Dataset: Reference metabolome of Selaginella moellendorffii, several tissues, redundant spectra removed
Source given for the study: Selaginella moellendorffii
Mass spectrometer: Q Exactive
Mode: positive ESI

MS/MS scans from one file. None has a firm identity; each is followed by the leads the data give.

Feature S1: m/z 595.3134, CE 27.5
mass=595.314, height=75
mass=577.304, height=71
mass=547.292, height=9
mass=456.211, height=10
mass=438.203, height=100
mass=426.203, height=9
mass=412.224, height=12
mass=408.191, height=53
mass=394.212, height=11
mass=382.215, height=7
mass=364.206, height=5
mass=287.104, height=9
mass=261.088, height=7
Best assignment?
Losses from the precursor: H2O to 577.304. Tentative formulas, best first: C32H43N4O7+, score 0.42.

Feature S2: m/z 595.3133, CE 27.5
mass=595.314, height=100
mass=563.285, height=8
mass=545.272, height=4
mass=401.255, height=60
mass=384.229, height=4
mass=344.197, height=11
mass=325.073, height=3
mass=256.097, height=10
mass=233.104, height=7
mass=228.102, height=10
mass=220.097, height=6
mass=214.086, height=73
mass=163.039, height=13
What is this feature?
Tentative formulas, best first: C32H43N4O7+, score 0.11.

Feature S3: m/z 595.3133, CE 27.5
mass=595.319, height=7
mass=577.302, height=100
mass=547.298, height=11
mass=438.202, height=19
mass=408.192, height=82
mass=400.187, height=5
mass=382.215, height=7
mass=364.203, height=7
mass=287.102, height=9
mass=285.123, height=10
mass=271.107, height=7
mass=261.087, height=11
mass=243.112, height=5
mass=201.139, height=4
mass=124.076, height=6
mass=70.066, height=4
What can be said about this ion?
Losses from the precursor: H2O to 577.302. Low-mass fragments fit 124.076 C7H10NO+.

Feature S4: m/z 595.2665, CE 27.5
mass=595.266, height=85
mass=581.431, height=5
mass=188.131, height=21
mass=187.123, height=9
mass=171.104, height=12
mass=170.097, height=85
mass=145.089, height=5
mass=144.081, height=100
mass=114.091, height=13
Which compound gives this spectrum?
Low-mass fragments fit 170.097 C12H12N+, 144.081 C10H10N+, 114.091 C6H12NO+.

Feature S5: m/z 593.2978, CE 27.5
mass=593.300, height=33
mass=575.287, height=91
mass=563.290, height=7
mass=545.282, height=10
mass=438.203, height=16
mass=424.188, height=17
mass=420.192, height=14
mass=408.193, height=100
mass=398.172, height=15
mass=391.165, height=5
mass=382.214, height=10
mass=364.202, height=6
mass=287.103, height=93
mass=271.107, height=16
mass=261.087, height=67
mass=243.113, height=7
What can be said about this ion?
Losses from the precursor: H2O to 575.287. Tentative formulas, best first: C32H41N4O7+, score 0.30.

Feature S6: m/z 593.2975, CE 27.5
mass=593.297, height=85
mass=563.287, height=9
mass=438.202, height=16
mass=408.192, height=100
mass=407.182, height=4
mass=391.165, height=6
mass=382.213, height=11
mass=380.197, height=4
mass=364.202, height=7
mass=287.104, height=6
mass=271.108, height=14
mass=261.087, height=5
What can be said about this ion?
Tentative formulas, best first: C32H41N4O7+, score 0.30.

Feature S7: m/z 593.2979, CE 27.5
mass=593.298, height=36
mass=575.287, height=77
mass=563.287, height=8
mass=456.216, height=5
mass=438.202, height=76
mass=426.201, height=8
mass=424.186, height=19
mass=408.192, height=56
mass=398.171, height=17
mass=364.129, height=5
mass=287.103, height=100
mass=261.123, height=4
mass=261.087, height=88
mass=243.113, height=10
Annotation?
Losses from the precursor: H2O to 575.287. Tentative composition C32H41N4O7+.

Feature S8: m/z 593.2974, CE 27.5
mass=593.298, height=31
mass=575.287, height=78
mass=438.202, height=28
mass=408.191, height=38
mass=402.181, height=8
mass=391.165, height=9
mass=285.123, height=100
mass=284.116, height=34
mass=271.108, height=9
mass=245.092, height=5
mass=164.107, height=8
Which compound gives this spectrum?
Losses from the precursor: H2O to 575.287. Low-mass fragments fit 164.107 C10H14NO+. Tentative formulas, best first: C32H41N4O7+, score 0.36.

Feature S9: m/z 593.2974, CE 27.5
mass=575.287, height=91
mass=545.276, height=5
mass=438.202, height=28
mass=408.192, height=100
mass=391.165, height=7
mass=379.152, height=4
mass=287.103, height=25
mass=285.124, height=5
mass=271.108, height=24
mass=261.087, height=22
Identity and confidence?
Losses from the precursor: H2O to 575.287. Tentative formulas, best first: C32H41N4O7+, score 0.39.

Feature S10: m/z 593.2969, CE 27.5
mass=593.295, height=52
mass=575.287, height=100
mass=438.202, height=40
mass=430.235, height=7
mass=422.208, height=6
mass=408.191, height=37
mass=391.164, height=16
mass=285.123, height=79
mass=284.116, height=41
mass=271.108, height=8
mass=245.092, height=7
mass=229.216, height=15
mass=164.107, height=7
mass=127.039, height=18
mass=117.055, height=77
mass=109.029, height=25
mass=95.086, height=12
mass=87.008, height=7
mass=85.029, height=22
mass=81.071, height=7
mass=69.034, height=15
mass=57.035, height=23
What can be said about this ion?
Losses from the precursor: H2O to 575.287. Low-mass fragments fit 164.107 C10H14NO+, 127.039 C6H7O3+, 117.055 C5H9O3+, 109.029 C6H5O2+, 95.086 C7H11+, 85.029 C4H5O2+, 81.071 C6H9+, 69.034 C4H5O+. Tentative formulas, best first: C32H41N4O7+, score 0.34.

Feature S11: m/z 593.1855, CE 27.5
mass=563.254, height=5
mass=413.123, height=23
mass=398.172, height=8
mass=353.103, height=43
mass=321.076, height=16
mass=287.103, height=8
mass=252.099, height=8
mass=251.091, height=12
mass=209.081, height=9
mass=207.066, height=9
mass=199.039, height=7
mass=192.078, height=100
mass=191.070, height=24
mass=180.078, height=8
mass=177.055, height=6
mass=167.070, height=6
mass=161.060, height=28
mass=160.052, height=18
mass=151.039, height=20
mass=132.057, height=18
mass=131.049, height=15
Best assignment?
Losses from the precursor: C6H12O6 to 413.123. Likely formula C28H32O14 ([M+H]+, ion C28H33O14+).

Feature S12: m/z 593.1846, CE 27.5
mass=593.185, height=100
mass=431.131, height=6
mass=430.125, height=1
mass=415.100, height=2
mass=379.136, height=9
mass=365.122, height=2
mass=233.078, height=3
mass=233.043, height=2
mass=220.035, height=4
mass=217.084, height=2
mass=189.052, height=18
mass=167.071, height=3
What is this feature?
Losses from the precursor: C6H10O5 to 431.131. Tentative composition C26H34NaO14+.
Structure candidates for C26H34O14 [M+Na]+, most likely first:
2''-Methoxy-(S)-oleuropein, CC=C1C(OC2OC(CO)C(O)C(O)C2O)OC=C(C(=O)OC)C1CC(=O)OCC(OC)c1ccc(O)c(O)c1: 0.14
CC=C1C(OC2OC(CO)C(O)C(O)C2O)OC=C(CC(=O)OC)C1(O)CC(=O)OCCc1ccc(O)c(O)c1: 0.04
not listed: 0.82

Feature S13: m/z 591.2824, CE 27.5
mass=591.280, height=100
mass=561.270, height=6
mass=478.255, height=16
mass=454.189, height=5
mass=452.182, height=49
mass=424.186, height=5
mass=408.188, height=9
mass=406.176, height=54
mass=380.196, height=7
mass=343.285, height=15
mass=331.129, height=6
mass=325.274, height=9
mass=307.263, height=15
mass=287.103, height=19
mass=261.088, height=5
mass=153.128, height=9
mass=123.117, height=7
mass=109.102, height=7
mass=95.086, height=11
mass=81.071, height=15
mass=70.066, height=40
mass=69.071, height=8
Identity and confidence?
Tentative composition C32H39N4O7+. The call may need more than this one scan.

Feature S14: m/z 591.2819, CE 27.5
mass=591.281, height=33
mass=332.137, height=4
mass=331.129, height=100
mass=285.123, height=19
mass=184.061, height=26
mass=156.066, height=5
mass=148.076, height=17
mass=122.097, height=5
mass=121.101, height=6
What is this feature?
Likely formula C32H38N4O7 ([M+H]+, ion C32H39N4O7+).

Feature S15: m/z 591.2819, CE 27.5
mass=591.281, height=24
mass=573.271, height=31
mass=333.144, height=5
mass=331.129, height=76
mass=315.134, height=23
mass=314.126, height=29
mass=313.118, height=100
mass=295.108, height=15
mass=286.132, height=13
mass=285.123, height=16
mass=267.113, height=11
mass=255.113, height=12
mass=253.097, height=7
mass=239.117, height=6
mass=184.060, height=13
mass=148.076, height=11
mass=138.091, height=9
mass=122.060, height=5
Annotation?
Losses from the precursor: H2O to 573.271. Low-mass fragments fit 138.091 C8H12NO+, 122.060 C7H8NO+. Tentative formulas, best first: C32H39N4O7+, score 0.45.
